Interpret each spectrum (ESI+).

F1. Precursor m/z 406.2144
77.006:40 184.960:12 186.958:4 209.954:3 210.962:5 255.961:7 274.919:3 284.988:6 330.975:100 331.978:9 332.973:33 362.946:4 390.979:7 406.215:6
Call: Tentative composition C23H33ClNO3+. This scan alone may not settle the call. Much of the strong signal is not assigned to this ion. Elutes at 5.6 min.

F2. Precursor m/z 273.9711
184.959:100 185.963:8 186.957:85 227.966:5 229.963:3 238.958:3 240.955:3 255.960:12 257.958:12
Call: Reads as inorganic or metal-containing ion. Estimated probability 0.80. Elutes at 5.6 min.

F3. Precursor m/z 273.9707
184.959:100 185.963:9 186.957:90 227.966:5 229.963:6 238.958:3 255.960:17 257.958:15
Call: Reads as inorganic or metal-containing ion. Estimated probability 0.80. Elutes at 5.6 min.

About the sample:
Organism: Aplysinella (sponge)
Extract: dichloromethane-methanol (1:1)
Method: C18 reversed phase, positive ESI, Bruker ImpactII Qq-TOF
Setting: Guam
Material: frozen sponge tissue
Study: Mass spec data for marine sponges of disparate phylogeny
Tags: Marine sponge, Natural products
